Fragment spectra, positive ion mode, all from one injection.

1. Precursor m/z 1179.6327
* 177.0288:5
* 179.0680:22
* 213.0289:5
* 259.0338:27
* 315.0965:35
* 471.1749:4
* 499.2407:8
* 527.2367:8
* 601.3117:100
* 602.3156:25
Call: Best ion formula, uncertain: C56H102NaO20P2+. This ion alone may not settle the call. Much of the strong signal is not assigned to this ion. RT 5.1 min.

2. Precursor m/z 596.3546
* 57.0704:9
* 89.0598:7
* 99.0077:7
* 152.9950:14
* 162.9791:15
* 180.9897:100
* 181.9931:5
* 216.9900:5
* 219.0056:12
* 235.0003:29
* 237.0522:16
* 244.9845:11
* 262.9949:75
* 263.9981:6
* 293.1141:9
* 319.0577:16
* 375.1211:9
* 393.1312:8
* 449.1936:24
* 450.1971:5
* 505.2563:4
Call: C28H55NO10P+; most likely C28H51O10P as [M+NH4]+. No structure assigned. (p = 0.79). RT 5.1 min.
Possible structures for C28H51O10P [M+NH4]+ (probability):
- CCCCOC(=O)CC(C(=O)OCCCC)P(=O)(OCCCC)C(CC(=O)OCCCC)C(=O)OCCCC (in silico) (16%)
- something else (84%)

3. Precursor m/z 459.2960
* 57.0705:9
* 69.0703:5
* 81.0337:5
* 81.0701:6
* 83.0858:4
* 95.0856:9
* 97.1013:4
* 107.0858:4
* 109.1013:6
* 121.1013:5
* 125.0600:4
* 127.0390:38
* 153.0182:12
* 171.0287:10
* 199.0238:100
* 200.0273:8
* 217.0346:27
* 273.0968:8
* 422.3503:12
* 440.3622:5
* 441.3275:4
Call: C24H43O8+; most likely C24H42O8 as [M+H]+. No structure assigned. Class: Carboxylic acids and derivatives. A better scan would help confirm this. (p = 0.89). RT 5.1 min.
Possible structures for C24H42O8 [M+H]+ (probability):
- tetrabutyl butane-1,2,3,4-tetracarboxylate, CCCCOC(=O)CC(C(=O)OCCCC)C(CC(=O)OCCCC)C(=O)OCCCC (30%)
- tetrakis(2-methylpropyl) butane-1,2,3,4-tetracarboxylate, CC(C)COC(=O)CC(C(=O)OCC(C)C)C(CC(=O)OCC(C)C)C(=O)OCC(C)C (10%)
- tetrabutan-2-yl butane-1,2,3,4-tetracarboxylate, CCC(C)OC(=O)CC(C(=O)OC(C)CC)C(CC(=O)OC(C)CC)C(=O)OC(C)CC (4%)
- tetratert-butyl butane-1,2,3,4-tetracarboxylate, CC(C)(C)OC(=O)CC(C(=O)OC(C)(C)C)C(CC(=O)OC(C)(C)C)C(=O)OC(C)(C)C (3%)
- something else (53%)

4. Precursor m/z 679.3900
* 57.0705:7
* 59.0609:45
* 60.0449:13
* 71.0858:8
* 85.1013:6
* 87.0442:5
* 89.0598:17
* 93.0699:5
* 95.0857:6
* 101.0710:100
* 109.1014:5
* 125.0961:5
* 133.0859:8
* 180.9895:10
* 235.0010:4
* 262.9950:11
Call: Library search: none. Formula: undetermined. Small ions: 101.0710 C4H9N2O+, 95.0857 C7H11+, 89.0598 C4H9O2+, 85.1013 C6H13+, 71.0858 C5H11+, 60.0449 C2H6NO+, 59.0609 C2H7N2+, 57.0705 C4H9+. Commonly read as 89.0598 (polyethylene glycol unit), though other structures fit. RT 5.1 min.

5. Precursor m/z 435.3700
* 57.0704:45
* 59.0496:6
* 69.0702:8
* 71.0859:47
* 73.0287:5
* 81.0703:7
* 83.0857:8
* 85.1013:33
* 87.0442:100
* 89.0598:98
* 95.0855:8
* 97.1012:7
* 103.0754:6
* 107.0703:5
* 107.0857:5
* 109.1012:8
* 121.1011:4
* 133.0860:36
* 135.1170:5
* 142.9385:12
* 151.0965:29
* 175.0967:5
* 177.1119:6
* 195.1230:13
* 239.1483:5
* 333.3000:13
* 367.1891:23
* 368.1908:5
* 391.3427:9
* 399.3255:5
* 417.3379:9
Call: Best ion formula, uncertain: C24H51O6+. (p = 0.55). RT 5.2 min.
Possible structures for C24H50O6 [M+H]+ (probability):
- CCCCCCCCCCCCCCOCCOCCOCCOCCOCCO (43%)
- something else (57%)

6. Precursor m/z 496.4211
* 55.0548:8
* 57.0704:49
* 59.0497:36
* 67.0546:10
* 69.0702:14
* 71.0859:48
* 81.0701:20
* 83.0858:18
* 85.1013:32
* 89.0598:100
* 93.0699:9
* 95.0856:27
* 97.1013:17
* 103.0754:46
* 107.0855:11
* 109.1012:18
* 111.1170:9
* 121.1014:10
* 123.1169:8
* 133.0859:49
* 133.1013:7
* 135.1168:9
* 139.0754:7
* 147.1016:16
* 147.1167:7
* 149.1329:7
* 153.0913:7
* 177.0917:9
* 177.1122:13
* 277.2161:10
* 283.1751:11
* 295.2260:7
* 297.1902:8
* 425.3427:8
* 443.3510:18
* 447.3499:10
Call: Tentatively 3,6,9,12,15,18-Hexaoxadotriacontan-1-ol, CCCCCCCCCCCCCCOCCOCCOCCOCCOCCOCCO or a related isomer (C26H54O7, [M+NH4]+). Class: Organooxygen compounds. (p = 0.63). RT 5.2 min.
Possible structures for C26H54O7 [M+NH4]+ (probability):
- 3,6,9,12,15,18-Hexaoxadotriacontan-1-ol, CCCCCCCCCCCCCCOCCOCCOCCOCCOCCOCCO (63%)
- something else (37%)

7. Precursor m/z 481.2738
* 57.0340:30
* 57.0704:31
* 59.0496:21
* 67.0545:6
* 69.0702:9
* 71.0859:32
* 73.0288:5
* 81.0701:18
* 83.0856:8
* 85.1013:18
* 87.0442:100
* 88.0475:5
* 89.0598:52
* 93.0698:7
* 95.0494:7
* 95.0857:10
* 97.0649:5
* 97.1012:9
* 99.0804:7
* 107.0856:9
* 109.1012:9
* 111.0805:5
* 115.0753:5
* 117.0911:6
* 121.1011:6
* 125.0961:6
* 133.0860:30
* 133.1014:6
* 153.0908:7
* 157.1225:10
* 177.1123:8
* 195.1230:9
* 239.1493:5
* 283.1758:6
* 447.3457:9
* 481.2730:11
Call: C24H42NaO8+; most likely C24H42O8 as [M+Na]+. No structure assigned. This ion alone may not settle the call. (p = 0.71). RT 5.2 min.

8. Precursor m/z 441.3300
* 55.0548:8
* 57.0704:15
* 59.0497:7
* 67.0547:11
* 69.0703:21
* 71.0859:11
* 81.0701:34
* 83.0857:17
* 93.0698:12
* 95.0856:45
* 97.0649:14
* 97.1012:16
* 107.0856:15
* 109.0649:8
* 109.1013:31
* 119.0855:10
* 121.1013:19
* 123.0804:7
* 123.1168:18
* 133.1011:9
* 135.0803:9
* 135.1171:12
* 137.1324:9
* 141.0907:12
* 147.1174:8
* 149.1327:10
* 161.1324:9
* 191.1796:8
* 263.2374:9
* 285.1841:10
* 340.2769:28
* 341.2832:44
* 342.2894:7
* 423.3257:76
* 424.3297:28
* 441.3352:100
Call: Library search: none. Formula: undetermined. Small ions: 123.1168 C9H15+, 109.1013 C8H13+, 107.0856 C8H11+, 97.1012 C7H13+, 95.0856 C7H11+, 83.0857 C6H11+, 81.0701 C6H9+, 69.0703 C5H9+. RT 5.2 min.

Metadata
Source: Homo sapiens
Instrument: Q Exactive
Material: arm skin swab
Time: day 2
Extract: ethanol-water (9:1)
Method: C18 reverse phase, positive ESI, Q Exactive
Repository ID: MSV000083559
